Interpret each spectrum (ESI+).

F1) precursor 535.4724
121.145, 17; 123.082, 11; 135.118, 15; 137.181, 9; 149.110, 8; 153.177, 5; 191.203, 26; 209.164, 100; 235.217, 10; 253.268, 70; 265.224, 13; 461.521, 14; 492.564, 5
Ion formula C34H63O4+; adduct and structure open. This scan alone may not settle the call. RT 13.7 min.

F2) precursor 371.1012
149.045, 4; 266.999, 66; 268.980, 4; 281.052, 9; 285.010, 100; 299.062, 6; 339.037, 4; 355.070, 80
Likely siloxane background ion. This scan alone may not settle the call. RT 13.8 min.

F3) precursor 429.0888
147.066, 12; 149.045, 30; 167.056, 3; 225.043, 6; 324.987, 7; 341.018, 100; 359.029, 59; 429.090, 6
Likely siloxane background ion. RT 13.8 min.

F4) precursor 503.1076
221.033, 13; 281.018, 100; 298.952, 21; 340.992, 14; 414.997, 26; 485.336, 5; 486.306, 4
Likely siloxane background ion. This scan alone may not settle the call. RT 13.8 min.

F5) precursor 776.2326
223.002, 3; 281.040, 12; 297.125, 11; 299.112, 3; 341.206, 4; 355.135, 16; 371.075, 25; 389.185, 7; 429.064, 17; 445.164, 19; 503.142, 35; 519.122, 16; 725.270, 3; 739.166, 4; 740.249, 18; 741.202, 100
Likely siloxane background ion. This scan alone may not settle the call. RT 13.9 min.

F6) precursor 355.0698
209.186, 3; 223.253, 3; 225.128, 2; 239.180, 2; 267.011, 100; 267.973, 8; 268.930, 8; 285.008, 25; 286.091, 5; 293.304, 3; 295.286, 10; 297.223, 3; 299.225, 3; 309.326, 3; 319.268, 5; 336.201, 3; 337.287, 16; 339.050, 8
Likely siloxane background ion. This scan alone may not settle the call. RT 13.9 min.

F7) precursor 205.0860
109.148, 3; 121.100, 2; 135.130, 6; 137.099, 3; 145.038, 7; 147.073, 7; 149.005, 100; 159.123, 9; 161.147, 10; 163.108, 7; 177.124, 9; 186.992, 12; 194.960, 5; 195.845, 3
Best ion formula, uncertain: C12H13O3+. This scan alone may not settle the call. Much of the strong signal is not assigned to this ion. RT 13.9 min.

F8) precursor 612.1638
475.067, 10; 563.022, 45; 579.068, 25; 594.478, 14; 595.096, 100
Likely siloxane background ion. This scan alone may not settle the call. RT 14.0 min.

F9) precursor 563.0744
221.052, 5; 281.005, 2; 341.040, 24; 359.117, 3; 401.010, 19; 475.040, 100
Likely siloxane background ion. This scan alone may not settle the call. RT 14.0 min.

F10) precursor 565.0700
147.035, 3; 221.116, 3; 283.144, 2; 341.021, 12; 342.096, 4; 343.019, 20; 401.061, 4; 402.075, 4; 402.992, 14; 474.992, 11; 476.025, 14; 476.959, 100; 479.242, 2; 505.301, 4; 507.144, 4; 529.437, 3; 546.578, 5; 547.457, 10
Likely siloxane background ion. This scan alone may not settle the call. RT 14.1 min.

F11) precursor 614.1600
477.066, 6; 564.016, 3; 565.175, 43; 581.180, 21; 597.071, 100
Likely siloxane background ion. This scan alone may not settle the call. RT 14.2 min.

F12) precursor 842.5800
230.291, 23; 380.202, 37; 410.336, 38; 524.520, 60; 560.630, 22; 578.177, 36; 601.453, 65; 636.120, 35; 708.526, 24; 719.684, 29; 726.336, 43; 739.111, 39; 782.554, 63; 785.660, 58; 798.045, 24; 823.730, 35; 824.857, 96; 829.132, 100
Best ion formula, uncertain: C50H76N5O6+. Another ion of the same compound would help confirm this. Much of the strong signal is not assigned to this ion. RT 14.2 min.

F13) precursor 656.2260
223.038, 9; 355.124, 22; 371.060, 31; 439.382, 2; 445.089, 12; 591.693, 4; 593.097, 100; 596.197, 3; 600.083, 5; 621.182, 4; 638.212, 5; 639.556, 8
Likely siloxane background ion. This scan alone may not settle the call. RT 14.3 min.

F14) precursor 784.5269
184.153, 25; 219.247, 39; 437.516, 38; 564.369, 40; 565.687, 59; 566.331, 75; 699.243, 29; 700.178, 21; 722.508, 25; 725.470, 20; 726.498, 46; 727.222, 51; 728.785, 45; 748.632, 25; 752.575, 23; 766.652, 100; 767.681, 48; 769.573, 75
Best ion formula, uncertain: C48H70N3O6+. Another ion of the same compound would help confirm this. Much of the strong signal is not assigned to this ion. RT 14.3 min.

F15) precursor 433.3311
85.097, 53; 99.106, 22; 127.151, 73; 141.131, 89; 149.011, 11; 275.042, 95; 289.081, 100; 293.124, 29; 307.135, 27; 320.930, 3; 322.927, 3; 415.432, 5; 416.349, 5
Best ion formula, uncertain: C27H45O4+. This scan alone may not settle the call. Much of the strong signal is not assigned to this ion. RT 14.4 min.

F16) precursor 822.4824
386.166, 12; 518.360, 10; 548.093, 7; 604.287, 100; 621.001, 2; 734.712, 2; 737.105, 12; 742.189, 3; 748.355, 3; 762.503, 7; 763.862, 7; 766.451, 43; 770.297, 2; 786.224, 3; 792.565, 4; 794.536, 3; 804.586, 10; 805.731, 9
Best ion formula, uncertain: C48H69KN3O6+. Another ion of the same compound would help confirm this. RT 14.4 min.

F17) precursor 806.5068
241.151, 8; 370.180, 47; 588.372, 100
Best ion formula, uncertain: C48H69N3NaO6+. This scan alone may not settle the call. RT 14.4 min.

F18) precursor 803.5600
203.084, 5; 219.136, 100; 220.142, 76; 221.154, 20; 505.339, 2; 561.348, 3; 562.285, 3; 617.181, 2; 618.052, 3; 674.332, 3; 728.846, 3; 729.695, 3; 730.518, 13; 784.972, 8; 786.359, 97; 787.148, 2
Best ion formula, uncertain: C48H73N4O6+. What was isolated is the M+2 isotope of that ion. RT 14.4 min.

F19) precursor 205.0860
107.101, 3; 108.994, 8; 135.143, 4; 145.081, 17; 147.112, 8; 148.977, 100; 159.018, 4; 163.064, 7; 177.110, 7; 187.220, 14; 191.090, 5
Best ion formula, uncertain: C12H13O3+. This scan alone may not settle the call. Much of the strong signal is not assigned to this ion. RT 14.5 min.

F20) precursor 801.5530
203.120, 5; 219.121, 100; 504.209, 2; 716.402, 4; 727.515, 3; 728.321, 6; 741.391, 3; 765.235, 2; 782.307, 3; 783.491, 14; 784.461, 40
Likely formula C48H69N3O6 ([M+NH4]+, ion C48H73N4O6+). Class: Benzene and substituted derivatives. Another ion of the same compound would help confirm this. RT 14.6 min.

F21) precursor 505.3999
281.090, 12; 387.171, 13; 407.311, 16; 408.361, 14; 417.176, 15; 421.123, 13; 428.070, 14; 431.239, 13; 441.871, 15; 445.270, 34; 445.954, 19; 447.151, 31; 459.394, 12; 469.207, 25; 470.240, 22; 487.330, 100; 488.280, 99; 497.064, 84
Best ion formula, uncertain: C30H53N2O4+. This scan alone may not settle the call. RT 14.6 min.

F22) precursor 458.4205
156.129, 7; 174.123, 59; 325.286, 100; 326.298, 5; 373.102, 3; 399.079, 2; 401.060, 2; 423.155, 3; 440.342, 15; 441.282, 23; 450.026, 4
Best ion formula, uncertain: C27H56NO4+. This scan alone may not settle the call. RT 14.6 min.

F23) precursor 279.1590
149.023, 100 (C8H5O3+ loss of C8H18O); 279.157, 3 (C16H23O4+ (precursor))
Likely formula C16H22O4 ([M+H]+, ion C16H23O4+). Class: Benzene and substituted derivatives. RT 14.7 min.
Candidates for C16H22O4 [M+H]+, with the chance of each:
0.30 Dibutyl phthalate, CCCCOC(=O)c1ccccc1C(=O)OCCCC
0.06 Diisobutyl phthalate, CC(C)COC(=O)c1ccccc1C(=O)OCC(C)C
0.05 Octyl hydrogen phthalate, CCCCCCCCOC(=O)c1ccccc1C(=O)O
0.59 something else

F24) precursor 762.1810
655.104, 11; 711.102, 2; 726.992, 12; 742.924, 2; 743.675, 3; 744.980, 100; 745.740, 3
Likely siloxane background ion. This scan alone may not settle the call. RT 14.7 min.

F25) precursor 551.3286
327.078, 3; 383.141, 29 (C22H24O4P+ loss of C12H24); 439.204, 100 (C26H32O4P+ loss of C8H16); 495.267, 16 (C30H40O4P+ loss of C4H8)
Tentatively bis(2,4-ditert-butylphenyl) phenyl phosphate, CC(C)(C)c1ccc(OP(=O)(Oc2ccccc2)Oc2ccc(C(C)(C)C)cc2C(C)(C)C)c(C(C)(C)C)c1 (C34H47O4P, [M+H]+). RT 15.0 min.
Candidates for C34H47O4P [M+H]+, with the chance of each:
0.55 bis(2,4-ditert-butylphenyl) phenyl phosphate, CC(C)(C)c1ccc(OP(=O)(Oc2ccccc2)Oc2ccc(C(C)(C)C)cc2C(C)(C)C)c(C(C)(C)C)c1
0.45 something else

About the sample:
Species: Homo sapiens
Mass spectrometer: LTQ Velos ETD
Sample metadata: material: cerebrospinal fluid; clinical group: reference population, no known metabolic disease; method: LC-MS/MS lipidomics, positive mode
Project: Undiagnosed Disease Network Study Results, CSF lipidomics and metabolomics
